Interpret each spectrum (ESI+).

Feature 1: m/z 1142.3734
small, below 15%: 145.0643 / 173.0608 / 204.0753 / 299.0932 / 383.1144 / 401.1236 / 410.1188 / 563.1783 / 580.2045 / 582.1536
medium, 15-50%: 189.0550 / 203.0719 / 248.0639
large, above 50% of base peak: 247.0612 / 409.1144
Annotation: Likely formula C54H60O26 ([M+NH4]+, ion C54H64NO26+). (p = 0.71). Elutes at 135 s.
Fragment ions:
401.1236 = C21H21O8+
299.0932 = C17H15O5+
247.0612 = C13H11O5+
203.0719 = C12H11O3+
189.0550 = C11H9O3+
173.0608 = C11H9O2+
145.0643 = C10H9O+

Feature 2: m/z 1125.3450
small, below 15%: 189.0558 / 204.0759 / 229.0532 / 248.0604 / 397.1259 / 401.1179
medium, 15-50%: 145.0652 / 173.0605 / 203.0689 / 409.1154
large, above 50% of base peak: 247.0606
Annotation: Tentatively COc1cc(C2c3cc4c(c(OC5OC(CO)C(O)C(O)C5O)c3CC3COC(=O)C32)OCO4)cc(OC)c1O or a related isomer (C27H30O13, [2M+H]+). Another ion of the same compound would help confirm this. (p = 0.52). Elutes at 136 s.
Fragment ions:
401.1179 = C28H17O3+
247.0606 = C13H11O5+
203.0689 = C12H11O3+
189.0558 = C11H9O3+
173.0605 = C11H9O2+
145.0652 = C10H9O+

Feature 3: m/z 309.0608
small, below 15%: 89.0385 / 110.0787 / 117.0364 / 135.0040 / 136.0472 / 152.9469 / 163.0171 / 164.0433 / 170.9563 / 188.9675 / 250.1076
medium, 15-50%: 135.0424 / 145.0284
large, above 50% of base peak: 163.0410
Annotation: Tentative composition C14H13O8+. (p = 0.77). Elutes at 153 s.
Fragment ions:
163.0410 = C9H7O3+
145.0284 = C9H5O2+
135.0424 = C8H7O2+
89.0385 = C7H5+

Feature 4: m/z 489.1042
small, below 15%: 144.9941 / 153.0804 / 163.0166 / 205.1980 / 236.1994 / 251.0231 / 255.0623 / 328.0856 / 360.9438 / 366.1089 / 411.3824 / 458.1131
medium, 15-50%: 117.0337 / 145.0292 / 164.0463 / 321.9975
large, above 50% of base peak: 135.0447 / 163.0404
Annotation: Tentative composition C23H21O12+. (p = 0.56). Elutes at 155 s.
Fragment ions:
255.0623 = C15H11O4+
251.0231 = C4H11O12+
163.0404 = C9H7O3+
145.0292 = C9H5O2+
135.0447 = C8H7O2+
117.0337 = C8H5O+
Possible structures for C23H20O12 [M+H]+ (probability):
COC(=O)C(OC(=O)C=Cc1ccc(O)c(O)c1)C(OC(=O)C=Cc1ccc(O)c(O)c1)C(=O)O, p=0.13
none of these, p=0.87

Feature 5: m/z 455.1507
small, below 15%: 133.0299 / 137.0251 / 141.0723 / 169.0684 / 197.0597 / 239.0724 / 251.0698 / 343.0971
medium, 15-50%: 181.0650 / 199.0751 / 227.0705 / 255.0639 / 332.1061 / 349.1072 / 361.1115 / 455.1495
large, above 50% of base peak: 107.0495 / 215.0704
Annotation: Likely epsilon-viniferin, Oc1ccc(C=Cc2cc(O)cc3c2C(c2cc(O)cc(O)c2)C(c2ccc(O)cc2)O3)cc1 or a close isomer (C28H22O6, [M+H]+). Likely class: 2-arylbenzofuran flavonoids. (p = 0.82). Elutes at 157 s.
Fragment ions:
455.1495 = precursor
349.1072 = C21H17O5+
343.0971 = C22H15O4+
255.0639 = C15H11O4+
251.0698 = C16H11O3+
239.0724 = C15H11O3+
227.0705 = C14H11O3+
215.0704 = C13H11O3+
199.0751 = C13H11O2+
197.0597 = C13H9O2+
181.0650 = C13H9O+
137.0251 = C7H5O3+
133.0299 = C8H5O2+
107.0495 = C7H7O+
Possible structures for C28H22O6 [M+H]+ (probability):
epsilon-viniferin, Oc1ccc(C=Cc2cc(O)cc3c2C(c2cc(O)cc(O)c2)C(c2ccc(O)cc2)O3)cc1, p=0.21
delta-viniferin, Oc1ccc(C2Oc3ccc(C=Cc4cc(O)cc(O)c4)cc3C2c2cc(O)cc(O)c2)cc1, p=0.05
Oc1ccc(C=Cc2cc(O)cc3c2C(c2ccc(O)cc2)C(c2cc(O)cc(O)c2)O3)cc1, p=0.03
none of these, p=0.71

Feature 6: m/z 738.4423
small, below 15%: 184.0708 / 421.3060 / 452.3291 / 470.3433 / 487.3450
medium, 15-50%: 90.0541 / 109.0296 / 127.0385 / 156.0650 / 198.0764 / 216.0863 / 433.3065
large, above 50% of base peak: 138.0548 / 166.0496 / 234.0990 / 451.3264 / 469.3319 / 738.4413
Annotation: Likely formula C39H63NO12 ([M+H]+, ion C39H64NO12+). (p = 0.76). Elutes at 184 s.
Fragment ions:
738.4413 = precursor
487.3450 = C30H47O5+
470.3433 = C26H48NO6+
451.3264 = C23H47O8+
421.3060 = C29H41O2+
234.0990 = C9H16NO6+
216.0863 = C9H14NO5+
198.0764 = C9H12NO4+
166.0496 = C8H8NO3+
156.0650 = C7H10NO3+
138.0548 = C7H8NO2+
127.0385 = C6H7O3+
109.0296 = C6H5O2+
90.0541 = C3H8NO2+
Possible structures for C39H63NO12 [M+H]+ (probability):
COC(=O)CNC(=O)CC(C)(O)CC(=O)OC1C(O)CC2(C)C3=C(CCC2C1(C)C)C1(C)CCC(C(CCC(O)C(C)(C)O)C(=O)O)C1(C)C(O)C3 (in silico), p=0.10
COC(=O)CNC(=O)CC(C)(O)CC(=O)OC1CC2(C)C3=C(CCC2C(C)(C)C1O)C1(C)CCC(C(CCC(O)C(C)(C)O)C(=O)O)C1(C)C(O)C3 (in silico), p=0.03
none of these, p=0.87

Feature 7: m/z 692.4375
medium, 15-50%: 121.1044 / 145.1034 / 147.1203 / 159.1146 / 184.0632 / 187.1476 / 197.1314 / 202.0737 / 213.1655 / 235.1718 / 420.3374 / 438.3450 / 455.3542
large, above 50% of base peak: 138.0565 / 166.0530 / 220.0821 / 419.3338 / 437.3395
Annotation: Ion formula C38H62NO10+; adduct and structure open. Likely class: Prenol lipids. (p = 1.00). Elutes at 190 s.
Fragment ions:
455.3542 = C30H47O3+
437.3395 = C30H45O2+
235.1718 = C15H23O2+
220.0821 = C8H14NO6+
213.1655 = C16H21+
197.1314 = C15H17+
187.1476 = C14H19+
138.0565 = C7H8NO2+
Possible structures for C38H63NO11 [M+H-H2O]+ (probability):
Fasciculic acid C, CC(O)(CC(=O)NCC(=O)O)CC(=O)OC1C(O)CC2(C)C3=C(CCC2C1(C)C)C1(C)CCC(C(CO)CCC(O)C(C)(C)O)C1(C)C(O)C3, p=0.30
none of these, p=0.70

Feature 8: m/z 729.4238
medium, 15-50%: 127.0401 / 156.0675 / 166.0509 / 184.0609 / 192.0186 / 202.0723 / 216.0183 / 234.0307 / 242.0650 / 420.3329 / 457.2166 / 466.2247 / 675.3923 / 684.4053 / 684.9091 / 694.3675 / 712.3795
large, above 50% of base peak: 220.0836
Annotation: Tentative composition C39H62NaO11+. Another ion of the same compound would help confirm this. (p = 0.64). Elutes at 190 s.
Fragment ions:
457.2166 = C24H34NaO7+
127.0401 = C6H7O3+

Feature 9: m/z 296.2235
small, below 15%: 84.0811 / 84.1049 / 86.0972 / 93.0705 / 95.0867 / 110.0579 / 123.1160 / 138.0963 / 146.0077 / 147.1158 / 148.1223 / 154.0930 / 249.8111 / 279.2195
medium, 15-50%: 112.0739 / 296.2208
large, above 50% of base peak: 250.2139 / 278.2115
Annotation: Tentative composition C17H30NO3+. (p = 0.87). Elutes at 196 s.
Fragment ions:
296.2208 = precursor
278.2115 = C17H28NO2+
250.2139 = C16H28NO+
147.1158 = C11H15+
123.1160 = C9H15+
112.0739 = C6H10NO+
95.0867 = C7H11+
93.0705 = C7H9+
86.0972 = C5H12N+
84.0811 = C5H10N+

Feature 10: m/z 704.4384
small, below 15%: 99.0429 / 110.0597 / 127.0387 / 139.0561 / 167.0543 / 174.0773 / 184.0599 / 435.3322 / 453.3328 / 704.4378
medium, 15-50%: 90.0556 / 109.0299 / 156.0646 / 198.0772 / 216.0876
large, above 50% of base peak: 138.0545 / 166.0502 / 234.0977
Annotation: Likely formula C39H61NO10 ([M+H]+, ion C39H62NO10+). Likely class: Prenol lipids. (p = 0.83). Elutes at 199 s.
Fragment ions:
704.4378 = precursor
453.3328 = C30H45O3+
435.3322 = C23H47O7+
234.0977 = C9H16NO6+
216.0876 = C9H14NO5+
198.0772 = C9H12NO4+
184.0599 = C8H10NO4+
174.0773 = C7H12NO4+
166.0502 = C8H8NO3+
156.0646 = C7H10NO3+
138.0545 = C7H8NO2+
127.0387 = C6H7O3+
110.0597 = C6H8NO+
109.0299 = C6H5O2+
99.0429 = C5H7O2+
90.0556 = C3H8NO2+

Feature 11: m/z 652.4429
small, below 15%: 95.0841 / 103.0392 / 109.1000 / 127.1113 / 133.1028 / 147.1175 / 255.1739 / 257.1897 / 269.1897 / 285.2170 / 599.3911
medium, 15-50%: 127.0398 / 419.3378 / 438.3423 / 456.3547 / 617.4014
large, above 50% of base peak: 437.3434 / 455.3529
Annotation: Likely formula C36H58O9 ([M+NH4]+, ion C36H62NO9+). (p = 0.83). Elutes at 202 s.
Fragment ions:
617.4014 = C36H57O8+
599.3911 = C36H55O7+
455.3529 = C30H47O3+
438.3423 = C22H48NO7+
437.3434 = C23H49O7+
419.3378 = C23H47O6+
269.1897 = C19H25O+
257.1897 = C18H25O+
255.1739 = C18H23O+
147.1175 = C11H15+
133.1028 = C10H13+
127.1113 = C8H15O+
127.0398 = C6H7O3+
109.1000 = C8H13+
103.0392 = C4H7O3+
95.0841 = C7H11+
Possible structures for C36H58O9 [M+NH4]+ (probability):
CC(CCC(O)C(C)(C)O)C1CCC2(C)C3=C(CC(O)C12C)C1(C)CC(OC(=O)CC(C)(O)CC(=O)O)C(=O)C(C)(C)C1CC3 (in silico), p=0.10
none of these, p=0.90

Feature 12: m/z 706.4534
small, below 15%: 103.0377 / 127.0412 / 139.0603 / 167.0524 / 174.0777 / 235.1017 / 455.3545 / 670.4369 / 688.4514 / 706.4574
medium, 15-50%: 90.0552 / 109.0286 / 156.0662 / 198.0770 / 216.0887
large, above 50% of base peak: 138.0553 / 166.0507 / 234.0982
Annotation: Ion formula C39H64NO10+; adduct and structure open. Likely class: Prenol lipids. (p = 0.98). Elutes at 207 s.
Fragment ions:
706.4574 = precursor
670.4369 = C39H60NO8+
455.3545 = C30H47O3+
234.0982 = C9H16NO6+
216.0887 = C9H14NO5+
198.0770 = C9H12NO4+
174.0777 = C7H12NO4+
166.0507 = C8H8NO3+
156.0662 = C7H10NO3+
138.0553 = C7H8NO2+
109.0286 = C6H5O2+
103.0377 = C4H7O3+
90.0552 = C3H8NO2+
Possible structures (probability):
COC(=O)CNC(=O)CC(C)(O)CC(=O)OC1C(O)CC2(C)C3=C(CCC2C1(C)C)C1(C)CCC(C(CO)CCC(O)C(C)(C)O)C1(C)C(O)C3 as [M+H-H2O]+, p=0.25
Fasciculol F, COC(=O)CNC(=O)CC(C)(O)CC(=O)OC1CC2(C)C3=C(CCC2C(C)(C)C1O)C1(C)CCC(C(CO)CCC(O)C(C)(C)O)C1(C)C(O)C3 as [M+H-H2O]+, p=0.07
C=C(CCC(O)C(C)(C)O)C1CCC2(C)C3=C(CC(O)C12C)C1(C)CC(O)C(OC(=O)CC(C)(O)CC(=O)NCC(=O)OC)C(C)(C)C1CC3 as [M+H]+ (in silico), p=0.04
none of these, p=0.64

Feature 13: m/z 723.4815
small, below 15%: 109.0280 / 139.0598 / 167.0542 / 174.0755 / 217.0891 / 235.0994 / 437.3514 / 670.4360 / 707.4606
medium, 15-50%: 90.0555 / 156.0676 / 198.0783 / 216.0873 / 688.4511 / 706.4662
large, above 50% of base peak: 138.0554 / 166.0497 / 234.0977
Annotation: Tentative composition C39H67N2O10+. (p = 0.56). Elutes at 207 s.
Fragment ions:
670.4360 = C39H60NO8+
234.0977 = C9H16NO6+
216.0873 = C9H14NO5+
174.0755 = C7H12NO4+
166.0497 = C8H8NO3+
138.0554 = C7H8NO2+
109.0280 = C6H5O2+
90.0555 = C3H8NO2+

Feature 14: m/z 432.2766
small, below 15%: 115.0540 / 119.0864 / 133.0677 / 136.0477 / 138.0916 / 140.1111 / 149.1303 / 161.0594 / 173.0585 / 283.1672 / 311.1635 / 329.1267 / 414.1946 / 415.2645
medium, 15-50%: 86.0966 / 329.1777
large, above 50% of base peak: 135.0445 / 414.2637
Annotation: Likely formula C25H37NO5 ([M+H]+, ion C25H38NO5+). This scan alone may not settle the call. (p = 0.82). Elutes at 211 s.
Fragment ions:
414.2637 = C25H36NO4+
283.1672 = C19H23O2+
173.0585 = C11H9O2+
161.0594 = C10H9O2+
138.0916 = C8H12NO+
135.0445 = C8H7O2+
119.0864 = C9H11+
86.0966 = C5H12N+
Possible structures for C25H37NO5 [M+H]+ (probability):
Piericidin C1, COc1nc(CC=C(C)CC=CC(C)=CC(C)C(O)C2(C)OC2C)c(C)c(O)c1OC, p=0.31
none of these, p=0.69

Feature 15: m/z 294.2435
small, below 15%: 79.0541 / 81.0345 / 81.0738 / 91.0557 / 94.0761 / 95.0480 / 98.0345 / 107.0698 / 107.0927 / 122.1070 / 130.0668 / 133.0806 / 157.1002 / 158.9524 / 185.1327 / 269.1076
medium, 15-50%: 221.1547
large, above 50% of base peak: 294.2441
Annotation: Tentative composition C18H32NO2+. Another ion of the same compound would help confirm this. (p = 0.51). Elutes at 220 s.
Fragment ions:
294.2441 = precursor
221.1547 = C14H21O2+
157.1002 = C12H13+
130.0668 = C9H8N+
95.0480 = C6H7O+
91.0557 = C7H7+
81.0345 = C5H5O+
79.0541 = C6H7+

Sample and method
MS platform: Maxis II HD Bruker q-TOF
Run type: standard
Material: (5R)-5-hydroxy-1-(4-hydroxy-3-methoxyphenyl)tetradecan-3-one
Project: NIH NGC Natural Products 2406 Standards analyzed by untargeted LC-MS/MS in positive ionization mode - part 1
